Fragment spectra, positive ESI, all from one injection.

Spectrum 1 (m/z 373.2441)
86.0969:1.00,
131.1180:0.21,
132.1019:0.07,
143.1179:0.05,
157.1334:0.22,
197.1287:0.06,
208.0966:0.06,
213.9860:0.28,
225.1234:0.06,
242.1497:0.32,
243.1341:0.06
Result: [M+H]+ of C17H32N4O5; a weak lead is Gln-Leu-Ile, CCC(C)C(NC(=O)C(CC(C)C)NC(=O)C(N)CCC(N)=O)C(=O)O or something close to it. It comes off at 259 s.
Peak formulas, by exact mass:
243.1341 C11H19N2O4+
242.1497 C11H20N3O3+
225.1234 C11H17N2O3+
197.1287 C10H17N2O2+
157.1334 C8H17N2O+
143.1179 C7H15N2O+
132.1019 C6H14NO2+
131.1180 C6H15N2O+
86.0969 C5H12N+

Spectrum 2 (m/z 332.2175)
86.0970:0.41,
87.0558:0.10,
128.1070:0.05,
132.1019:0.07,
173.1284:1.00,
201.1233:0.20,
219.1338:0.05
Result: [M+H]+ of C15H29N3O5; a weak lead is Ser-Ile-Leu, CCC(C)C(NC(=O)C(N)CO)C(=O)NC(CC(C)C)C(=O)O or something close to it. Likely class: Carboxylic acids and derivatives. It comes off at 259 s.
Peak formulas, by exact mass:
219.1338 C9H19N2O4+
201.1233 C9H17N2O3+
173.1284 C8H17N2O2+
132.1019 C6H14NO2+
128.1070 C7H14NO+
87.0558 C3H7N2O+
86.0970 C5H12N+
Chance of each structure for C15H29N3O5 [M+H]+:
Ser-Ile-Ile, CCC(C)C(NC(=O)C(NC(=O)C(N)CO)C(C)CC)C(=O)O (16%)
Ser-Ile-Leu, CCC(C)C(NC(=O)C(N)CO)C(=O)NC(CC(C)C)C(=O)O (10%)
Ser-Leu-Leu, CC(C)CC(NC(=O)C(CC(C)C)NC(=O)C(N)CO)C(=O)O (4%)
Ser-Leu-Ile, CCC(C)C(NC(=O)C(CC(C)C)NC(=O)C(N)CO)C(=O)O (4%)
none of these (66%)

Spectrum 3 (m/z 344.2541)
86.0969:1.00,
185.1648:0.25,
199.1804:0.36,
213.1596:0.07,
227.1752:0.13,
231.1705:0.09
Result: [M+H]+ of C17H33N3O4; a weak lead is Val-Leu-Ile, CCC(C)C(NC(=O)C(CC(C)C)NC(=O)C(N)C(C)C)C(=O)O or something close to it. Likely class: Polypeptides. It comes off at 260 s.
Peak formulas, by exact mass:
231.1705 C11H23N2O3+
227.1752 C12H23N2O2+
213.1596 C11H21N2O2+
199.1804 C11H23N2O+
185.1648 C10H21N2O+
86.0969 C5H12N+

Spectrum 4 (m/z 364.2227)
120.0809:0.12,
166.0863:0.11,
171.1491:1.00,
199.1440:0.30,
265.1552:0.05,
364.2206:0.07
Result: Likely Val-Val-Phe, CC(C)C(N)C(=O)NC(C(=O)NC(Cc1ccccc1)C(=O)O)C(C)C or a close isomer (C19H29N3O4, [M+H]+). Likely class: Polypeptides. It comes off at 264 s.
Peak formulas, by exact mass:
364.2206 C19H30N3O4+ (precursor)
265.1552 C14H21N2O3+ (loss of C5H9NO)
199.1440 C10H19N2O2+
171.1491 C9H19N2O+
166.0863 C9H12NO2+
120.0809 C8H10N+
Chance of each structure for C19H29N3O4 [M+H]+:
Val-Val-Phe, CC(C)C(N)C(=O)NC(C(=O)NC(Cc1ccccc1)C(=O)O)C(C)C (75%)
none of these (25%)

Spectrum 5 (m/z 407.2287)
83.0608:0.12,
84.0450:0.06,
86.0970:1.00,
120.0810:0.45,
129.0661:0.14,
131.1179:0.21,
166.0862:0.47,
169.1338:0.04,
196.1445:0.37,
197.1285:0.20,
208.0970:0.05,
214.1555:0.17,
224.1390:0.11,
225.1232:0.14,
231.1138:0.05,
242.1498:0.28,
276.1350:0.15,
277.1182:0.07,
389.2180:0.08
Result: [M+H]+ of C20H30N4O5; a weak lead is Gln-Leu-Phe, CC(C)CC(NC(=O)C(N)CCC(N)=O)C(=O)NC(Cc1ccccc1)C(=O)O or something close to it. Likely class: Polypeptides. It comes off at 265 s.
Peak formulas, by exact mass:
389.2180 C20H29N4O4+ (loss of H2O)
277.1182 C14H17N2O4+
276.1350 C14H18N3O3+
242.1498 C11H20N3O3+
231.1138 C13H15N2O2+
225.1232 C11H17N2O3+
224.1390 C11H18N3O2+
214.1555 C10H20N3O2+
208.0970 C11H14NO3+
197.1285 C10H17N2O2+
196.1445 C10H18N3O+
169.1338 C9H17N2O+
166.0862 C9H12NO2+
131.1179 C6H15N2O+
129.0661 C5H9N2O2+
120.0810 C8H10N+
86.0970 C5H12N+
84.0450 C4H6NO+
83.0608 C4H7N2+
Chance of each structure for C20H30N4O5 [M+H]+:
Gln-Leu-Phe, CC(C)CC(NC(=O)C(N)CCC(N)=O)C(=O)NC(Cc1ccccc1)C(=O)O (43%)
Gln-Ile-Phe, CCC(C)C(NC(=O)C(N)CCC(N)=O)C(=O)NC(Cc1ccccc1)C(=O)O (12%)
none of these (45%)

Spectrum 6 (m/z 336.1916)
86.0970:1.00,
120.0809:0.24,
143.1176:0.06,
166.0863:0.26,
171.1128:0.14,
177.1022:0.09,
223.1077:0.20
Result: [M+H]+ of C17H25N3O4; a weak lead is Ile-Gly-Phe, CCC(C)C(N)C(=O)NCC(=O)NC(Cc1ccccc1)C(=O)O or something close to it. Likely class: Polypeptides. It comes off at 266 s.
Peak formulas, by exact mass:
223.1077 C11H15N2O3+
177.1022 C10H13N2O+
171.1128 C8H15N2O2+
166.0863 C9H12NO2+
143.1176 C7H15N2O+
120.0809 C8H10N+
86.0970 C5H12N+
Chance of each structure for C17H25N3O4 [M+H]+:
Ile-Gly-Phe, CCC(C)C(N)C(=O)NCC(=O)NC(Cc1ccccc1)C(=O)O (60%)
Leu-Gly-Phe, CC(C)CC(N)C(=O)NCC(=O)NC(Cc1ccccc1)C(=O)O (15%)
none of these (25%)

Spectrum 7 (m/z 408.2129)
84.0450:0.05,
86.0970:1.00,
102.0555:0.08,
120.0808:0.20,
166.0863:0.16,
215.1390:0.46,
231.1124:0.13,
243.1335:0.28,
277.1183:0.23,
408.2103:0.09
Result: [M+H]+ of C20H29N3O6; a weak lead is Ile-Glu-Phe, CCC(C)C(N)C(=O)NC(CCC(=O)O)C(=O)NC(Cc1ccccc1)C(=O)O or something close to it. It comes off at 274 s.
Peak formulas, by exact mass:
408.2103 C20H30N3O6+ (precursor)
277.1183 C14H17N2O4+
243.1335 C11H19N2O4+
231.1124 C13H15N2O2+
215.1390 C10H19N2O3+
166.0863 C9H12NO2+
120.0808 C8H10N+
102.0555 C4H8NO2+
86.0970 C5H12N+
84.0450 C4H6NO+
Chance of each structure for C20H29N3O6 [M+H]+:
Ile-Glu-Phe, CCC(C)C(N)C(=O)NC(CCC(=O)O)C(=O)NC(Cc1ccccc1)C(=O)O (34%)
Leu-Glu-Phe, CC(C)CC(N)C(=O)NC(CCC(=O)O)C(=O)NC(Cc1ccccc1)C(=O)O (9%)
Glu-Ile-Phe, CCC(C)C(NC(=O)C(N)CCC(=O)O)C(=O)NC(Cc1ccccc1)C(=O)O (4%)
none of these (53%)

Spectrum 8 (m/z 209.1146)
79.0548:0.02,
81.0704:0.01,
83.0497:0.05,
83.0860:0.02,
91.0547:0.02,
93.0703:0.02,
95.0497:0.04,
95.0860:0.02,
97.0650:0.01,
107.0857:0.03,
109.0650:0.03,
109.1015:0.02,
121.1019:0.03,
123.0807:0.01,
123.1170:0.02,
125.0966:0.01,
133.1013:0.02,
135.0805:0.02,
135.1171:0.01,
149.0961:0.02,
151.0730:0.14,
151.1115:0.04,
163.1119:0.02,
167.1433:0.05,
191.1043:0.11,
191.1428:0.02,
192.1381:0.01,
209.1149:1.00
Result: Likely formula C10H18O3 ([M+Na]+, ion C10H18NaO3+). It comes off at 276 s.
Peak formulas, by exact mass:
209.1149 C10H18NaO3+ (precursor)
191.1043 C10H16NaO2+ (loss of H2O)
151.1115 C10H15O+ (loss of H3NaO2)
151.0730 C7H12NaO2+ (loss of C3H6O)
149.0961 C10H13O+ (loss of H5NaO2)
135.1171 C10H15+ (loss of H3NaO3)
135.0805 C9H11O+ (loss of CH7NaO2)
133.1013 C10H13+ (loss of H5NaO3)
125.0966 C8H13O+ (loss of C2H5NaO2)
123.1170 C9H15+ (loss of CH3NaO3)
123.0807 C8H11O+ (loss of C2H7NaO2)
109.1015 C8H13+
109.0650 C7H9O+
107.0857 C8H11+
97.0650 C6H9O+
95.0860 C7H11+
95.0497 C6H7O+
93.0703 C7H9+
91.0547 C7H7+
83.0860 C6H11+
83.0497 C5H7O+
81.0704 C6H9+
79.0548 C6H7+

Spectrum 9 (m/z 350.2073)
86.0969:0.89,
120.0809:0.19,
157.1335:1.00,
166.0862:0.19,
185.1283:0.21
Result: Likely Ile-Ala-Phe, CCC(C)C(N)C(=O)NC(C)C(=O)NC(Cc1ccccc1)C(=O)O or a close isomer (C18H27N3O4, [M+H]+). Likely class: Polypeptides. It comes off at 277 s.
Peak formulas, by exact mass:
185.1283 C9H17N2O2+
166.0862 C9H12NO2+
157.1335 C8H17N2O+
120.0809 C8H10N+
86.0969 C5H12N+
Chance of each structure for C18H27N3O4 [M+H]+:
Ile-Ala-Phe, CCC(C)C(N)C(=O)NC(C)C(=O)NC(Cc1ccccc1)C(=O)O (73%)
Leu-Ala-Phe, CC(C)CC(N)C(=O)NC(C)C(=O)NC(Cc1ccccc1)C(=O)O (6%)
none of these (21%)

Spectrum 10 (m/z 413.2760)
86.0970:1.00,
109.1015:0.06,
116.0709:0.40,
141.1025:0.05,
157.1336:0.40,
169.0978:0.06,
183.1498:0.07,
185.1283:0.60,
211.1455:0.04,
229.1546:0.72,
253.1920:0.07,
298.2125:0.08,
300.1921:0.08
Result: [M+H]+ of C20H36N4O5; a weak lead is CCC(C)C(N)C(=O)NC(CC(C)C)C(=O)NC(C)C(=O)N1CCCC1C(=O)O or something close to it. Likely class: Polypeptides. It comes off at 279 s.
Peak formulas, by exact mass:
300.1921 C14H26N3O4+
298.2125 C15H28N3O3+
253.1920 C14H25N2O2+
229.1546 C11H21N2O3+
185.1283 C9H17N2O2+
183.1498 C10H19N2O+
169.0978 C8H13N2O2+
157.1336 C8H17N2O+
141.1025 C7H13N2O+
116.0709 C5H10NO2+
109.1015 C8H13+
86.0970 C5H12N+

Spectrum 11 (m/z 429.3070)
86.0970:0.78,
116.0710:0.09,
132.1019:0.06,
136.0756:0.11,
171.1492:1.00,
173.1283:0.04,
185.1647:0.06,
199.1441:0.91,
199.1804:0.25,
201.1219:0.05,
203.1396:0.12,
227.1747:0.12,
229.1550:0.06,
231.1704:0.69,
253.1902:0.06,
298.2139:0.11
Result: Likely formula C21H40N4O5 ([M+H]+, ion C21H41N4O5+). It comes off at 280 s.
Peak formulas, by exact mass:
231.1704 C11H23N2O3+
229.1550 C11H21N2O3+
203.1396 C9H19N2O3+
199.1804 C11H23N2O+
199.1441 C10H19N2O2+
185.1647 C10H21N2O+
173.1283 C8H17N2O2+
171.1492 C9H19N2O+
136.0756 C8H10NO+
132.1019 C6H14NO2+
116.0710 C5H10NO2+
86.0970 C5H12N+

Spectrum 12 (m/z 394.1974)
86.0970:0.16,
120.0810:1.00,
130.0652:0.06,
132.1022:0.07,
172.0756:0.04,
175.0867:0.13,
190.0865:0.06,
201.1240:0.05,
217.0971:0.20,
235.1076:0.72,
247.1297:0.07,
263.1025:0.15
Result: Likely formula C19H27N3O6 ([M+H]+, ion C19H28N3O6+). Likely class: Polypeptides. It comes off at 286 s.
Peak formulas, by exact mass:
263.1025 C13H15N2O4+
247.1297 C10H19N2O5+
235.1076 C12H15N2O3+
217.0971 C12H13N2O2+
201.1240 C9H17N2O3+
190.0865 C11H12NO2+
175.0867 C10H11N2O+
172.0756 C11H10NO+
132.1022 C6H14NO2+
130.0652 C9H8N+
120.0810 C8H10N+
86.0970 C5H12N+
Chance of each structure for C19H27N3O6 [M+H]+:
Asp-Phe-Leu, CC(C)CC(NC(=O)C(Cc1ccccc1)NC(=O)C(N)CC(=O)O)C(=O)O (30%)
Asp-Phe-Ile, CCC(C)C(NC(=O)C(Cc1ccccc1)NC(=O)C(N)CC(=O)O)C(=O)O (18%)
none of these (52%)

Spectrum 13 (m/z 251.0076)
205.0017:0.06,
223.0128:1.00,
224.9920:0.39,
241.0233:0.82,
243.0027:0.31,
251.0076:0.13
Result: Reads as metal adduct ion. It comes off at 287 s.

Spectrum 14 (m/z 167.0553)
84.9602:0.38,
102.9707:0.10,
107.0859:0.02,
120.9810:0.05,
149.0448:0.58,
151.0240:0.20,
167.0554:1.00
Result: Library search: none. No confident formula. Mass differences fit H2O to 149.0448. Small ions: 149.0448 C5H9O5+. It comes off at 287 s.

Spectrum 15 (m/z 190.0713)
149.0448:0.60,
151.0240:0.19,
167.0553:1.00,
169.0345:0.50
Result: Reads as siloxane background ion. It comes off at 288 s.

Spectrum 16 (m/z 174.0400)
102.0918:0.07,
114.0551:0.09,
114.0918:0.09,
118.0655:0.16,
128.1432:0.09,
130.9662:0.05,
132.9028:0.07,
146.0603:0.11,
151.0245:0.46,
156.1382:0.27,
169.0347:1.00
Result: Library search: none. No confident formula. Small ions: 114.0551 C5H8NO2+. It comes off at 288 s.

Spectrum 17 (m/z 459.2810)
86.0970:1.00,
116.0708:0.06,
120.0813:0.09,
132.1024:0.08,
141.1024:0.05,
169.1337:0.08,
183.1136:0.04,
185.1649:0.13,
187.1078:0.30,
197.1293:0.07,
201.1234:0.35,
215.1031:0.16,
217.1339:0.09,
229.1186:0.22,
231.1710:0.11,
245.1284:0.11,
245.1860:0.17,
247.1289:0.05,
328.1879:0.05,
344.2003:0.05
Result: [M+H]+ of C21H38N4O7; a weak lead is CCC(C)C(N)C(=O)NC(CC(C)C)C(=O)NC(CC(=O)O)C(=O)NC(C(=O)O)C(C)C or something close to it. Likely class: Polypeptides. It comes off at 288 s.
Peak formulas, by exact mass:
328.1879 C15H26N3O5+
247.1289 C10H19N2O5+
245.1860 C12H25N2O3+
245.1284 C14H17N2O2+
231.1710 C11H23N2O3+
229.1186 C10H17N2O4+
217.1339 C13H17N2O+
215.1031 C9H15N2O4+
201.1234 C9H17N2O3+
197.1293 C10H17N2O2+
187.1078 C8H15N2O3+
185.1649 C10H21N2O+
183.1136 C9H15N2O2+
169.1337 C9H17N2O+
141.1024 C7H13N2O+
132.1024 C6H14NO2+
120.0813 C8H10N+
116.0708 C5H10NO2+
86.0970 C5H12N+

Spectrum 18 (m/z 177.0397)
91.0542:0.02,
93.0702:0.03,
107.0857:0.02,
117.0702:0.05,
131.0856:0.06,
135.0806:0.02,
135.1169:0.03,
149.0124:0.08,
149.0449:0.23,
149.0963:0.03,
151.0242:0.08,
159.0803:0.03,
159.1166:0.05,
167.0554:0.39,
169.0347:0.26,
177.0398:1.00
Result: Reads as siloxane background ion. It comes off at 289 s.

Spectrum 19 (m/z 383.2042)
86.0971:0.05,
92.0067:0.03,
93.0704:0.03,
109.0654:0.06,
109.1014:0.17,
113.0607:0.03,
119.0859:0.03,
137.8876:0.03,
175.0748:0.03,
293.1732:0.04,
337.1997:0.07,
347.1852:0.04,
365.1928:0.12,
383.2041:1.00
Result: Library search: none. No confident formula. Mass differences fit CH2O2 to 337.1997. Small ions: 119.0859 C9H11+, 109.1014 C8H13+, 109.0654 C7H9O+, 93.0704 C7H9+. It comes off at 289 s.

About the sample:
Source given for the study: environmental samples
Acquired on: Q Exactive
Preparation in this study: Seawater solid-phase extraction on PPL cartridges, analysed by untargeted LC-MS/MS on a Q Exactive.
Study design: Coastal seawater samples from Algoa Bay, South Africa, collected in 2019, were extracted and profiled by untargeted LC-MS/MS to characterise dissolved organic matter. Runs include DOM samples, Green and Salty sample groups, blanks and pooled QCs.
Extract: PPL solid-phase extraction
Material: coastal sea water DOM
Data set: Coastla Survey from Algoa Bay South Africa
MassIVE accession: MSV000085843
